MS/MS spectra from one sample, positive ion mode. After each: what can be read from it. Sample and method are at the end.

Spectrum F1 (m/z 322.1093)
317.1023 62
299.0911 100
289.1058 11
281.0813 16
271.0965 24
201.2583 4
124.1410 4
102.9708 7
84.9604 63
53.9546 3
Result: Reads as calcium adduct ion (CaC13H20N3O4+). RT = 564 s

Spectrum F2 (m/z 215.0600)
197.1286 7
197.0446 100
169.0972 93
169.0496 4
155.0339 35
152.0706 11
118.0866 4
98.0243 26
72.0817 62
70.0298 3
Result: Fragments with one fitting formula: 98.0243 C4H4NO2+, 72.0817 C4H10N+. RT = 578 s

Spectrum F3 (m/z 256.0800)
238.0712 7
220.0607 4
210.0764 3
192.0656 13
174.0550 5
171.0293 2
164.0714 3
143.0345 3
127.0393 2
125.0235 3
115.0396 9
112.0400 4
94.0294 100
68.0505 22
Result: Fragments with one fitting formula: 115.0396 C5H7O3+, 94.0294 C5H4NO+, 68.0505 C4H6N+. Formula candidates: C9H15NNaO6+ (score 0.28, explains 69%). RT = 621 s

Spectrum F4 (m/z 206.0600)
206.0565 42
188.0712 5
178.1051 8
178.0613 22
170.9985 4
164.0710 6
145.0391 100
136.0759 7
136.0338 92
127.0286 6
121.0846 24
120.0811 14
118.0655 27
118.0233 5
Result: No annotation. RT = 453 s

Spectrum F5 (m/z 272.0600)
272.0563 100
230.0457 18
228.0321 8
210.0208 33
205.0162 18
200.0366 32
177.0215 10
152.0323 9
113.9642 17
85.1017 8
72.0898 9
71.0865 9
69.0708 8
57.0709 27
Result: Fragments with one fitting formula: 71.0865 C5H11+, 69.0708 C5H9+, 57.0709 C4H9+. RT = 451 s

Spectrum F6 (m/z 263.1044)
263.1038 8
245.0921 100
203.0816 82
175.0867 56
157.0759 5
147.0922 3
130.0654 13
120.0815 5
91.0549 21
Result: [M+H]+ of C13H14N2O4; a weak lead is O=C(O)CC1NC(=O)C(Cc2ccccc2)NC1=O or something close to it. Likely class: Carboxylic acids and derivatives. RT = 593 s.
Peaks: 91.0549 = C7H7+; 120.0815 = C8H10N+; 130.0654 = C9H8N+; 157.0759 = C10H9N2+; 175.0867 = C10H11N2O+ (loss of C3H4O3); 203.0816 = C11H11N2O2+ (loss of C2H4O2); 245.0921 = C13H13N2O3+ (loss of H2O); 263.1038 = C13H15N2O4+ precursor
Candidates for C13H14N2O4 [M+H]+, with the chance of each: O=C(O)CC1NC(=O)C(Cc2ccccc2)NC1=O 0.65; something else 0.35

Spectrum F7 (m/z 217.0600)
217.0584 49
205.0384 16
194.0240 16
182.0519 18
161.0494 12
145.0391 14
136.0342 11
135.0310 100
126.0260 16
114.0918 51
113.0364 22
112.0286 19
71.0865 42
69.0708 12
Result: Fragments with one fitting formula: 69.0708 C5H9+. RT = 451 s

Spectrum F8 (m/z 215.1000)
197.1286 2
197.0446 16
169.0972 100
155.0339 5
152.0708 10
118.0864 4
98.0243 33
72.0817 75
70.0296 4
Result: Fragments with one fitting formula: 72.0817 C4H10N+. RT = 571 s

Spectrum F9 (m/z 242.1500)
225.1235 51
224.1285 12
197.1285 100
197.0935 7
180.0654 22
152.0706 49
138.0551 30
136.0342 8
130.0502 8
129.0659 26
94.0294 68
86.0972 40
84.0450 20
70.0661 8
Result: Neutral losses: NH3 to 225.1235, CH3NO to 197.1285. Formula candidates: C11H20N3O3+ (score 0.84, explains 78%). Top candidate: [M+H]+ of C11H19N3O3. If C11H20N3O3+: fragment formulas: 225.1235 C11H17N2O3+, 197.1285 C10H17N2O2+, 197.0935 C9H13N2O3+, 152.0706 C8H10NO2+, 138.0551 C7H8NO2+, 130.0502 C5H8NO3+, 129.0659 C5H9N2O2+, 94.0294 C5H4NO+, 86.0972 C5H12N+, 84.0450 C4H6NO+, 70.0661 C4H8N+. RT = 469 s

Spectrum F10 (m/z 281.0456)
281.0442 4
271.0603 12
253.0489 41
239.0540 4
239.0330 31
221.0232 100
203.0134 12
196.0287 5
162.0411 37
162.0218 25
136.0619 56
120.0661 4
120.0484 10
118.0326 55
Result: Neutral losses: CO to 253.0489, C2H2O to 239.0330, C2H4O2 to 221.0232. RT = 470 s

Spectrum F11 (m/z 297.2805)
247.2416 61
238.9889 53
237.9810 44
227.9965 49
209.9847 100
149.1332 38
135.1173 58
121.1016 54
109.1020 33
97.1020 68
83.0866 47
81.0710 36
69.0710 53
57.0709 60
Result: The ion is C19H37O2+. Likely class: Fatty Acyls. RT = 612 s.
Peaks: 57.0709 = C4H9+; 69.0710 = C5H9+; 81.0710 = C6H9+; 83.0866 = C6H11+; 97.1020 = C7H13+; 109.1020 = C8H13+; 121.1016 = C9H13+; 135.1173 = C10H15+; 149.1332 = C11H17+; 247.2416 = C18H31+ (loss of CH6O2)

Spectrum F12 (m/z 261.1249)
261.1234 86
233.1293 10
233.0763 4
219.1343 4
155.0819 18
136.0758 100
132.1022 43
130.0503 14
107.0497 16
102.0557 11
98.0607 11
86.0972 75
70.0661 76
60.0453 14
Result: [M+H]+ of C14H16N2O3; a weak lead is cyclo(tyrosyl-prolyl), O=C1NC(Cc2ccc(O)cc2)C(=O)N2CCCC12 or something close to it. Likely class: Carboxylic acids and derivatives. RT = 572 s.
Peaks: 60.0453 = C2H6NO+; 70.0661 = C4H8N+; 86.0972 = C5H12N+; 98.0607 = C5H8NO+; 102.0557 = C4H8NO2+; 107.0497 = C7H7O+; 130.0503 = C5H8NO3+; 136.0758 = C8H10NO+; 155.0819 = C7H11N2O2+; 233.1293 = C13H17N2O2+ (loss of CO); 261.1234 = C14H17N2O3+ precursor
Candidates for C14H16N2O3 [M+H]+, with the chance of each: cyclo(tyrosyl-prolyl), O=C1NC(Cc2ccc(O)cc2)C(=O)N2CCCC12 0.66; something else 0.34

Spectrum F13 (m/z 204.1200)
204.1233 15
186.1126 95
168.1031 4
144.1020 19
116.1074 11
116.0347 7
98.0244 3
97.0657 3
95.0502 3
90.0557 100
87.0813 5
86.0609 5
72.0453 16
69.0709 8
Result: Not annotated. RT = 586 s

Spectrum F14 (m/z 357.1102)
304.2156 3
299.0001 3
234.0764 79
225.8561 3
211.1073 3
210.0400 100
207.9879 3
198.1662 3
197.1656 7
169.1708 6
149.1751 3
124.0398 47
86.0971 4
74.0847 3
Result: Formula candidates: C18H17N2O6+ (score 0.69, explains 69%). Top candidate: [M+H]+ of C18H16N2O6. If C18H17N2O6+: fragments: 234.0764 C12H12NO4+, 210.0400 C9H8NO5+, 124.0398 C6H6NO2+. RT = 592 s

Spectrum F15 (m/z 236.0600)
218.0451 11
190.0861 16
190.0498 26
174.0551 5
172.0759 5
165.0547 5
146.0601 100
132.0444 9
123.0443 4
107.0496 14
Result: Reads as calcium adduct ion (CaC10H14NO3+). RT = 583 s

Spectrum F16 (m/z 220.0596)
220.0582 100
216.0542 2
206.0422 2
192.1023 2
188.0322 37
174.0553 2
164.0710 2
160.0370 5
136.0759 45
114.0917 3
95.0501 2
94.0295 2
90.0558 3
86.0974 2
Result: Ion C9H11NNaO4+, likely [M+Na]+ of C9H11NO4; structure open. RT = 607 s.
Peaks: 90.0558 = C3H8NO2+; 95.0501 = C6H7O+; 136.0759 = C8H10NO+ (loss of CHNaO3); 160.0370 = C7H7NNaO2+ (loss of C2H4O2); 188.0322 = C8H7NNaO3+ (loss of CH4O); 206.0422 = C8H9NNaO4+ (loss of CH2); 220.0582 = C9H11NNaO4+ precursor

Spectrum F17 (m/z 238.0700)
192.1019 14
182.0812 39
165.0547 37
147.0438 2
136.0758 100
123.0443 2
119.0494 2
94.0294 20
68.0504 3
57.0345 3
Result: Tentative composition C11H12NO5+. RT = 637 s.
Peaks: 94.0294 = C5H4NO+; 136.0758 = C8H10NO+; 165.0547 = C9H9O3+ (loss of C2H3NO2); 182.0812 = C9H12NO3+ (loss of C2O2)

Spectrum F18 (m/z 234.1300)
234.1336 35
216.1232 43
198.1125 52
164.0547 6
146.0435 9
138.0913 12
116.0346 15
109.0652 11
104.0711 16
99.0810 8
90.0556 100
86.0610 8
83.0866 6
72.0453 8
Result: Fragments with one fitting formula: 83.0866 C6H11+, 72.0453 C3H6NO+. RT = 502 s

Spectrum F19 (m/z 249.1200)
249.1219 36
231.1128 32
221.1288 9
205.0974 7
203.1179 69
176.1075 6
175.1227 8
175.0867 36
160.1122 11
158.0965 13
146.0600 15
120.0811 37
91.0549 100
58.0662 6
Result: Fragments with one fitting formula: 120.0811 C8H10N+, 91.0549 C7H7+, 58.0662 C3H8N+. RT = 509 s

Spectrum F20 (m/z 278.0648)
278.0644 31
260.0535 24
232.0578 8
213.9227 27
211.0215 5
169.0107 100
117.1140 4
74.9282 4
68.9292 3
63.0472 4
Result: Ion C11H13NNaO6+, likely [M+Na]+ of C11H13NO6; structure open. RT = 643 s.
Peaks: 169.0107 = C5H6NaO5+; 211.0215 = C7H8NaO6+ (loss of C4H5N); 232.0578 = C10H11NNaO4+ (loss of CH2O2); 260.0535 = C11H11NNaO5+ (loss of H2O); 278.0644 = C11H13NNaO6+ precursor

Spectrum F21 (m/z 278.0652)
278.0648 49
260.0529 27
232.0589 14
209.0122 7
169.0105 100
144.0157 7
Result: Ion C11H13NNaO6+, likely [M+Na]+ of C11H13NO6; structure open. RT = 604 s.
Peaks: 169.0105 = C5H6NaO5+; 232.0589 = C10H11NNaO4+ (loss of CH2O2); 260.0529 = C11H11NNaO5+ (loss of H2O); 278.0648 = C11H13NNaO6+ precursor

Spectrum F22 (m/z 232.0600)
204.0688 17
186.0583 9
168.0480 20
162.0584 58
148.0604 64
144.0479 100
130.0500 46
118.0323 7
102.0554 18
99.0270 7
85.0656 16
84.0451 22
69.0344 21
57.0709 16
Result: Fragments with one fitting formula: 130.0500 C5H8NO3+, 102.0554 C4H8NO2+, 85.0656 C5H9O+, 84.0451 C4H6NO+, 69.0344 C4H5O+, 57.0709 C4H9+. RT = 506 s

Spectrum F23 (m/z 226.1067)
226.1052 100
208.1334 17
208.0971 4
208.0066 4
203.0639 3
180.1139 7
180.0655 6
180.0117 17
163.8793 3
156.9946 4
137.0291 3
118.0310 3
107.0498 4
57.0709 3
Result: The ion is C9H17NNaO4+. Another ion of the same compound would help confirm this. RT = 596 s

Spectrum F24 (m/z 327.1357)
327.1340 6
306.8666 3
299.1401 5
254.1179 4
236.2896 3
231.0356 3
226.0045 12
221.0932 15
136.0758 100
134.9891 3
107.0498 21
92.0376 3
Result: [M+H]+ of C18H18N2O4; a weak lead is O=C1NC(Cc2ccc(O)cc2)C(=O)NC1Cc1ccc(O)cc1 or something close to it. Likely class: Carboxylic acids and derivatives. RT = 564 s.
Peaks: 107.0498 = C7H7O+; 136.0758 = C8H10NO+; 221.0932 = C11H13N2O3+; 299.1401 = C17H19N2O3+ (loss of CO); 327.1340 = C18H19N2O4+ precursor
Candidates for C18H18N2O4 [M+H]+, with the chance of each: O=C1NC(Cc2ccc(O)cc2)C(=O)NC1Cc1ccc(O)cc1 0.45; something else 0.55

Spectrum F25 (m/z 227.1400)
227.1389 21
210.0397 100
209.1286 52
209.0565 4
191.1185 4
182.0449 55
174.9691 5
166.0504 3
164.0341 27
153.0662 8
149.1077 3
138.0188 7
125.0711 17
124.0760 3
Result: Ion C11H19N2O3+, likely [M+H]+ of C11H18N2O3; structure open. Some main peaks are unassigned, so the spectrum may be mixed. RT = 589 s

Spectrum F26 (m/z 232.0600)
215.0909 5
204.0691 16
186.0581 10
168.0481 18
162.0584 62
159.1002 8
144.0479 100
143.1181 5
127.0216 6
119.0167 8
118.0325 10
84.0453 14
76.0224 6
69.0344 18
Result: Fragments with one fitting formula: 84.0453 C4H6NO+, 69.0344 C4H5O+. RT = 459 s

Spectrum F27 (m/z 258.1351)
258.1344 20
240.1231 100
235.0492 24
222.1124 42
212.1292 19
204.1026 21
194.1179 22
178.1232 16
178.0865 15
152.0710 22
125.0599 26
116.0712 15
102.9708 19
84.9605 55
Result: Ion C12H20NO5+, likely [M+H]+ of C12H19NO5; structure open. RT = 546 s.
Peaks: 116.0712 = C5H10NO2+; 125.0599 = C7H9O2+; 152.0710 = C8H10NO2+; 178.0865 = C10H12NO2+ (loss of C2H8O3); 178.1232 = C11H16NO+ (loss of CH4O4); 194.1179 = C11H16NO2+ (loss of CH2O2 + H2O); 204.1026 = C12H14NO2+ (loss of 3 H2O); 212.1292 = C11H18NO3+ (loss of CH2O2); 222.1124 = C12H16NO3+ (loss of 2 H2O); 240.1231 = C12H18NO4+ (loss of H2O); 258.1344 = C12H20NO5+ precursor

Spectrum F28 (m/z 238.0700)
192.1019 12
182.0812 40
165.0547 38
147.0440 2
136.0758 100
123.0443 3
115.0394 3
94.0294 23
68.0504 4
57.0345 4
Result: Tentative composition C11H12NO5+. RT = 605 s.
Peaks: 94.0294 = C5H4NO+; 136.0758 = C8H10NO+; 165.0547 = C9H9O3+ (loss of C2H3NO2); 182.0812 = C9H12NO3+ (loss of C2O2)

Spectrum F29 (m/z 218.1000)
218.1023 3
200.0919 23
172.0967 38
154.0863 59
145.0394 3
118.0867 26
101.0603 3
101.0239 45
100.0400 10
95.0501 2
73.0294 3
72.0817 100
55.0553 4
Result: Fragments with one fitting formula: 118.0867 C5H12NO2+, 72.0817 C4H10N+. RT = 467 s

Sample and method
Species: Streptomyces coelicolor
MS platform: Diones UltiMate 3000
Preparation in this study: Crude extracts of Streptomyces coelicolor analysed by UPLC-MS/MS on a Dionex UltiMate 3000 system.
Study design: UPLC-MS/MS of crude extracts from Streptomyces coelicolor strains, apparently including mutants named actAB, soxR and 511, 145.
Title: Streptomyces data August 2019
Repository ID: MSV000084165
